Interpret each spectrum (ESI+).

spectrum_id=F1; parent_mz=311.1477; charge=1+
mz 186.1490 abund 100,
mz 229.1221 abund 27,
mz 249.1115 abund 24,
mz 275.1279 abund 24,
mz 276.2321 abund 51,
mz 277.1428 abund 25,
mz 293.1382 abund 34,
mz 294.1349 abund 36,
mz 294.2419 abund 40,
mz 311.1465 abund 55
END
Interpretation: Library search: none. Formula: undetermined. RT = 4.9 min

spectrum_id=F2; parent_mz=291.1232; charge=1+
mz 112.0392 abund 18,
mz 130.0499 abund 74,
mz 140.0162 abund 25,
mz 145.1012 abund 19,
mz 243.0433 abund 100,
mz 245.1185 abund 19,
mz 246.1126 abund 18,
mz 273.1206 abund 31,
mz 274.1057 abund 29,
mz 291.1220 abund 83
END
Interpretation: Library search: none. Formula: undetermined. Low-mass fragments fit 145.1012 C11H13+, 130.0499 C5H8NO3+, 112.0392 C5H6NO2+. RT = 4.9 min

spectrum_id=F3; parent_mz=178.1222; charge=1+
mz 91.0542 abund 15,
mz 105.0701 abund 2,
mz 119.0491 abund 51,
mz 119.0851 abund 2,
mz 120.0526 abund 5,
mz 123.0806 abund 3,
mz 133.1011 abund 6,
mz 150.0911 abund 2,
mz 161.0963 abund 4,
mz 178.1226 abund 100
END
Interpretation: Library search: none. Formula: undetermined. Low-mass fragments fit 133.1011 C10H13+, 123.0806 C8H11O+, 91.0542 C7H7+. RT = 4.9 min

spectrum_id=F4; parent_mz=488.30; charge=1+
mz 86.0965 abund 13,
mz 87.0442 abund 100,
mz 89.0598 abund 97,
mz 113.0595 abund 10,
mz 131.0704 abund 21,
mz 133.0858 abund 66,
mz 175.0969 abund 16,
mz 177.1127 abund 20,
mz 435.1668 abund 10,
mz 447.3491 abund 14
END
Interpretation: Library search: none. Formula: undetermined. Low-mass fragments fit 133.0858 C6H13O3+, 131.0704 C6H11O3+, 89.0598 C4H9O2+, 87.0442 C4H7O2+, 86.0965 C5H12N+. RT = 5.0 min

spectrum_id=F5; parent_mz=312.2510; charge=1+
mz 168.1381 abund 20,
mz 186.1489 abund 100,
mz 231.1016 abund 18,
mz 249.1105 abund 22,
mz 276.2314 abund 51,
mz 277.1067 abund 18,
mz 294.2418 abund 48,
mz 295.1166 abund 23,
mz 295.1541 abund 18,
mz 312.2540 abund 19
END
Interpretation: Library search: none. Formula: undetermined. RT = 5.0 min

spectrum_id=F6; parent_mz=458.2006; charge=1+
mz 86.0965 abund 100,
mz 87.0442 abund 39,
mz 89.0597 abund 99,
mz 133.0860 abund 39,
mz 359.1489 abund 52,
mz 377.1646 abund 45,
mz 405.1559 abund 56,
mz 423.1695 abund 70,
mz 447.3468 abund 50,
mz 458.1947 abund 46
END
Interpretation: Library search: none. Formula: undetermined. Low-mass fragments fit 133.0860 C6H13O3+, 89.0597 C4H9O2+, 87.0442 C4H7O2+, 86.0965 C5H12N+. RT = 5.0 min

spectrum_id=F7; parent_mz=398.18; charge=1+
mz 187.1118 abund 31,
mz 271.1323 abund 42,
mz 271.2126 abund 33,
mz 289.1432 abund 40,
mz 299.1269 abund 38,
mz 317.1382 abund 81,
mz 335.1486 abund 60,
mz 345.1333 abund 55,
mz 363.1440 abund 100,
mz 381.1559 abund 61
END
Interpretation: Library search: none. Formula: undetermined. RT = 4.9 min

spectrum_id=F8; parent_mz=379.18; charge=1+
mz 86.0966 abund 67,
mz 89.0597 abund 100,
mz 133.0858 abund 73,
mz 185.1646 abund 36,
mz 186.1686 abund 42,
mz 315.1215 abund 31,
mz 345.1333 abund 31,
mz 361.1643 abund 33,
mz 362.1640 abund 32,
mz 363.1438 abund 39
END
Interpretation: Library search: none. Formula: undetermined. Low-mass fragments fit 133.0858 C6H13O3+, 89.0597 C4H9O2+, 86.0966 C5H12N+. RT = 5.0 min

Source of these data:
Source given for the study: environmental samples
MS platform: Q Exactive
Preparation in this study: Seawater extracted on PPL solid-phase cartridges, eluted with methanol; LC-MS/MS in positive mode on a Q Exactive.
Method: positive mode
Extract: PPL solid-phase extraction
Material: seawater dissolved organic matter
Title: Marine DOM Hawaii K-Bay Survey
